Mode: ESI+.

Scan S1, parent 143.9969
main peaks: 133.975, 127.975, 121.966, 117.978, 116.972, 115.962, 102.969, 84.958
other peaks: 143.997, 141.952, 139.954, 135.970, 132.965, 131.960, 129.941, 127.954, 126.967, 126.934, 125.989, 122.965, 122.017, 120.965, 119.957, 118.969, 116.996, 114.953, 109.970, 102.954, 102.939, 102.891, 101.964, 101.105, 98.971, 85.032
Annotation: Reads as inorganic or metal-containing ion. Eluted at 14.7 min.

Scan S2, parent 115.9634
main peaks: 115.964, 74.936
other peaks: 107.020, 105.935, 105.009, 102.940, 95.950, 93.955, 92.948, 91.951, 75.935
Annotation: Reads as inorganic or metal-containing ion. Eluted at 14.7 min.

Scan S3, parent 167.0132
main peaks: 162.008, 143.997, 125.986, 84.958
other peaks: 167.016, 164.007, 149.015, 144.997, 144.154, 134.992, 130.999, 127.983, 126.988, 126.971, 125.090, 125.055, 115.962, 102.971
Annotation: Reads as inorganic or metal-containing ion. Eluted at 14.8 min.

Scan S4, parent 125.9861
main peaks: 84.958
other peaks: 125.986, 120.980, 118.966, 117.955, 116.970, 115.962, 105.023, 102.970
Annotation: Reads as inorganic or metal-containing ion. Eluted at 14.8 min.

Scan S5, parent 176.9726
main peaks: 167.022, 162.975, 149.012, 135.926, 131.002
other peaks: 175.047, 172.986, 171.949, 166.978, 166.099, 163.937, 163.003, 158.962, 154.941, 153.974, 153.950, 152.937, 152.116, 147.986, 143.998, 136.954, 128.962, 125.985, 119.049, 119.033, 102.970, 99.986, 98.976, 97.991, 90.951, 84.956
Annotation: Tentative composition CH7O6P2+. A better scan would help confirm this. Much of the strong signal is not assigned to this ion. Eluted at 14.8 min.

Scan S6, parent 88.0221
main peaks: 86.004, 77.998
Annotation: Ion formula C3H6NS+; adduct and structure open. A better scan would help confirm this. Eluted at 14.8 min.

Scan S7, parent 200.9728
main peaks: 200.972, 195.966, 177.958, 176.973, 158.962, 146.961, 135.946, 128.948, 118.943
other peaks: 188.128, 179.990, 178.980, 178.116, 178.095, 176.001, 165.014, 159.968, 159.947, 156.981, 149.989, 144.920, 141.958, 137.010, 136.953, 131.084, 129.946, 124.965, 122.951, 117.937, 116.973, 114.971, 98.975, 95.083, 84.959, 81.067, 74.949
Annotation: Reads as inorganic or metal-containing ion. Eluted at 14.8 min.

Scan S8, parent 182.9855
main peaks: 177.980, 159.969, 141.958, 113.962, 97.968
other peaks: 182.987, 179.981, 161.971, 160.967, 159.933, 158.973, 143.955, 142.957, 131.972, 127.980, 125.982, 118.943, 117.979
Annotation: Reads as inorganic or metal-containing ion. Eluted at 14.9 min.

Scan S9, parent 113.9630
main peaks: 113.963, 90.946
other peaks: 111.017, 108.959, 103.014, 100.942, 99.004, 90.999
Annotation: Reads as inorganic or metal-containing ion. Eluted at 14.9 min.

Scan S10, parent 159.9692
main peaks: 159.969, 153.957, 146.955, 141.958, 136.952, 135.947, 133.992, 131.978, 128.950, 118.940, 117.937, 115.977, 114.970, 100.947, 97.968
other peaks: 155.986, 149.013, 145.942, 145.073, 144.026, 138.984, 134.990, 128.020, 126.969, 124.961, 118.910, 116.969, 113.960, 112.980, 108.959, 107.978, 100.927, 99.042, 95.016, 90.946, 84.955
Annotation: Reads as inorganic or metal-containing ion. Eluted at 14.9 min.

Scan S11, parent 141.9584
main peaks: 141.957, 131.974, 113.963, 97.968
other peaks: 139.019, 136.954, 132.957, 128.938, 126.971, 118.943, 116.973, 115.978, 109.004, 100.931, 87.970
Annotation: Reads as inorganic or metal-containing ion. Eluted at 14.9 min.

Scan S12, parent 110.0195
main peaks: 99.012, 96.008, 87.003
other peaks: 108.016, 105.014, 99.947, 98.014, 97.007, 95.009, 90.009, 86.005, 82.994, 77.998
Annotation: Probably not a sample metabolite as such: magnesium adduct ion, MgC2H7O2Na+. Eluted at 14.9 min.

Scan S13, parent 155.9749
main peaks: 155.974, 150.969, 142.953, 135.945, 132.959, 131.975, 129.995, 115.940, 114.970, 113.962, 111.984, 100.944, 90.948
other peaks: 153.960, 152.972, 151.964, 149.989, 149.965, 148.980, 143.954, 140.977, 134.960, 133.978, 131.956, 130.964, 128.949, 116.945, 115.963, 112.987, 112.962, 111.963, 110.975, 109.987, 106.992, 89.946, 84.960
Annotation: Reads as inorganic or metal-containing ion. Eluted at 14.9 min.

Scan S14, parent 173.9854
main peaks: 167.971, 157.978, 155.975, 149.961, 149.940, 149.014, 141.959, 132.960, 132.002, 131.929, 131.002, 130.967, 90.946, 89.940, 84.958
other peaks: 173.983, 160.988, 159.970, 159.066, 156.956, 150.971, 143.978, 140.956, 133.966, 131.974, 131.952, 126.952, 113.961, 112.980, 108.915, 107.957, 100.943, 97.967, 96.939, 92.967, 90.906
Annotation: Reads as inorganic or metal-containing ion. Eluted at 14.9 min.

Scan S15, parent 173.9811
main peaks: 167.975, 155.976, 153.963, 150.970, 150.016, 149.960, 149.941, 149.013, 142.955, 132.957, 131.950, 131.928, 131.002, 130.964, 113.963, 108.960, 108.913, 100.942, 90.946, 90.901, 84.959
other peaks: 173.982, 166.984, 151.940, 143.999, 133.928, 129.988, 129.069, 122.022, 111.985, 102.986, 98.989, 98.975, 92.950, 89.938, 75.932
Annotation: Reads as inorganic or metal-containing ion. Eluted at 15.0 min.

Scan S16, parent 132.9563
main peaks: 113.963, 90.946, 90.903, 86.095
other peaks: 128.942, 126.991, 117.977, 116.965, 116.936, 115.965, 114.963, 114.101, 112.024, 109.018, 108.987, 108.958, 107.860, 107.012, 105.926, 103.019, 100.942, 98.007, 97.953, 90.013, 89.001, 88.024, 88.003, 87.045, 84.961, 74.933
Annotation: Reads as inorganic or metal-containing ion. Eluted at 15.0 min.

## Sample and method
Source: Mus musculus
Mass spectrometer: maXis
Method: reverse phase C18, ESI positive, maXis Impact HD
Genotype: Iga knockout
Health: no IgA
Strain: C57Bl/6
Treatment: normal chow diet
Time: 6 months
Material: feces
Extract: ethanol-water (9:1)
Antibiotics: none
Data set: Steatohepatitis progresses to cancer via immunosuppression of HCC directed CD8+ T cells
